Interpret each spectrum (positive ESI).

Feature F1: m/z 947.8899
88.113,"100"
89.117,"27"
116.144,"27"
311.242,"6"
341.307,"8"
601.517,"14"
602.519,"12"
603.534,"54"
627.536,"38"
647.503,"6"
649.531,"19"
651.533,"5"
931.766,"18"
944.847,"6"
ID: Low-mass fragments fit 116.144 C7H18N+, 88.113 C5H14N+. No confident formula. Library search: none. tR 621 s.

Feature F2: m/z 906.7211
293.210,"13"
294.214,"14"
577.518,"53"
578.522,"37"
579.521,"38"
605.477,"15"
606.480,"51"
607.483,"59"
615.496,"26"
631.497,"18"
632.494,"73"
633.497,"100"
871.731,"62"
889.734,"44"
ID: Best ion formula, uncertain: C55H97NNaO7+. This ion alone may not settle the call. tR 540 s.
Peak assignments: 631.497: C39H67O6+

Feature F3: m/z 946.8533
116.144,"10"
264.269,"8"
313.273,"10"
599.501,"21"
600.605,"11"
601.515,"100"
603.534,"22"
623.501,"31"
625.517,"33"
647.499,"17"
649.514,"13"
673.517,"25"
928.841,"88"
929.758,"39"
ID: Losses from the precursor: H2O to 928.841. Low-mass fragments fit 116.144 C7H18N+. No confident formula. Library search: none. tR 616 s.

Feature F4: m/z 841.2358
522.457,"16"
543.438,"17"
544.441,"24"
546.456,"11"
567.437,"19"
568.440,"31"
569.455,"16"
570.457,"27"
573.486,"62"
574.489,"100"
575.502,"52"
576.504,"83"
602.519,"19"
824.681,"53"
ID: Likely siloxane background ion. A better scan would help confirm this. tR 580 s.

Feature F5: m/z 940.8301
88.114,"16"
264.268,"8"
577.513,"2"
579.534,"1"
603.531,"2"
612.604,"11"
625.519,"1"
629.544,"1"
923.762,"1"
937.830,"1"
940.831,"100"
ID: Best ion formula, uncertain: C60H110NO6+. tR 603 s.
Peak assignments: 940.831: C60H110NO6+ (precursor) | 603.531: C39H71O4+ | 579.534: C37H71O4+ | 264.268: C18H34N+

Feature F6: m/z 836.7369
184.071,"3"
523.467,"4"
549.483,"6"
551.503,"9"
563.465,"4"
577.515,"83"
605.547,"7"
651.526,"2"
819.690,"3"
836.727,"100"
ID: Best ion formula, uncertain: C51H98NO7+. tR 590 s.
Peak assignments: 836.727: C51H98NO7+ (precursor) | 605.547: C39H73O4+ | 577.515: C37H69O4+ | 563.465: C35H63O5+ | 551.503: C35H67O4+ | 549.483: C35H65O4+

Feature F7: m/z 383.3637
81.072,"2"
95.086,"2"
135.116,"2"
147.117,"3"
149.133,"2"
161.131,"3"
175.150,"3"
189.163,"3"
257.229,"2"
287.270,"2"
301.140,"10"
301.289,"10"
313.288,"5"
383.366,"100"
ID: Best ion formula, uncertain: C28H47+. A better scan would help confirm this. tR 665 s.
Candidates, with the chance of each: Campesterol, CC(C)C(C)CCC(C)C1CCC2C3CC=C4CC(O)CCC4(C)C3CCC12C as [M+H-H2O]+ 10% | C=C1CCC2(C)C(=CCC3C2CCC2(C)C(C(C)CCCC(C)C)CCC32)C1 as [M+H]+ 6% | 6alpha-hydroxycampestanol, CC(C)C(C)CCC(C)C1CCC2C3CC(O)C4CC(O)CCC4(C)C3CCC12C as [M+H-2H2O]+ 4% | not listed 80%
Peak assignments: 383.366: C28H47+ (precursor) | 313.288: C23H37+ (C5H10 lost) | 301.289: C22H37+ (C6H10 lost) | 189.163: C14H21+ | 175.150: C13H19+ | 149.133: C11H17+ | 147.117: C11H15+ | 135.116: C10H15+ | 95.086: C7H11+

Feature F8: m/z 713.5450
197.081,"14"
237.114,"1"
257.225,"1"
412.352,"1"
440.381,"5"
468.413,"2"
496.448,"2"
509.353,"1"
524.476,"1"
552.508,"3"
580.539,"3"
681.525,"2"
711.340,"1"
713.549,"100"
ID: Best ion formula, uncertain: C48H73O4+. tR 570 s.
Peak assignments: 713.549: C48H73O4+ (precursor) | 681.525: C47H69O3+ (CH4O lost) | 257.225: C19H29+ | 237.114: C13H17O4+ | 197.081: C10H13O4+

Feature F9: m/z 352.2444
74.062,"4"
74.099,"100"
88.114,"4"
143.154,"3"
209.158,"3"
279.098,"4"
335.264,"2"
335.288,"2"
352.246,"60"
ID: Best ion formula, uncertain: C20H34NO4+. A better scan would help confirm this. tR 582 s.

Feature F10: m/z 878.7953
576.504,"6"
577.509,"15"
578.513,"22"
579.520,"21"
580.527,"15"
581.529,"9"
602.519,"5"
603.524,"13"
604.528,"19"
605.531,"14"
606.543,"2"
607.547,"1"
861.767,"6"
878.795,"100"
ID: Losses from the precursor: NH3 to 861.767. No confident formula. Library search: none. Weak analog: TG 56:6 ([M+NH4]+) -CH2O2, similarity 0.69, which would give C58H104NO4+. tR 623 s.

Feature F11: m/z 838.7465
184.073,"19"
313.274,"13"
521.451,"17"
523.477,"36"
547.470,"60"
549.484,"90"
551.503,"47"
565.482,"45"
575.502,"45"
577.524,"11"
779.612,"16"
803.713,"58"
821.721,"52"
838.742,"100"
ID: C51H100NO7+; most likely C51H96O7 as [M+NH4]+. No structure assigned. Class: Glycerolipids. tR 539 s.
Peak assignments: 838.742: C51H100NO7+ (precursor) | 821.721: C51H97O7+ (NH3 lost) | 803.713: C51H95O6+ (H2O + NH3 lost) | 577.524: C37H69O4+ | 565.482: C35H65O5+ | 551.503: C35H67O4+ | 549.484: C35H65O4+ | 313.274: C19H37O3+

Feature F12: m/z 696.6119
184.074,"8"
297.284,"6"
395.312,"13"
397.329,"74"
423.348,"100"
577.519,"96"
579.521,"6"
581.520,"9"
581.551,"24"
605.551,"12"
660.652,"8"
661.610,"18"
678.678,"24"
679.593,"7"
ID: Best ion formula, uncertain: C42H82NO6+. tR 546 s.
Peak assignments: 605.551: C39H73O4+ (C3H9NO2 lost) | 581.551: C37H73O4+ | 577.519: C37H69O4+ | 423.348: C26H47O4+ | 397.329: C24H45O4+

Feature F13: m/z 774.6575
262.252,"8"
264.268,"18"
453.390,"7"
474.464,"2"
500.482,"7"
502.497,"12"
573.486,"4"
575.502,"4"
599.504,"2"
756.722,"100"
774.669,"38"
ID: Best ion formula, uncertain: C48H88NO6+. Some main peaks are unassigned, so the spectrum may be mixed. tR 560 s.

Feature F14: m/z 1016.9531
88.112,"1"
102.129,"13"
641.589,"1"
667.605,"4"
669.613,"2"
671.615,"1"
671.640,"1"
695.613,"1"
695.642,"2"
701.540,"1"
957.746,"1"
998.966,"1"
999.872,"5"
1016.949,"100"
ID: Low-mass fragments fit 102.129 C6H16N+, 88.112 C5H14N+. No confident formula. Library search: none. tR 664 s.

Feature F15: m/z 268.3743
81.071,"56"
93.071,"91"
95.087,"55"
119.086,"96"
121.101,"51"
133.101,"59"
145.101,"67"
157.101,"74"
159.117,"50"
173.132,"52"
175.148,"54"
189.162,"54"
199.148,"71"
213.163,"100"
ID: No confident formula. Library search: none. tR 545 s.

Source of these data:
Sample origin: Mus musculus
Run details: genotype: knockout; medium: high fat diet for 10 weeks; method: QTOF positive mode; material: liver
Data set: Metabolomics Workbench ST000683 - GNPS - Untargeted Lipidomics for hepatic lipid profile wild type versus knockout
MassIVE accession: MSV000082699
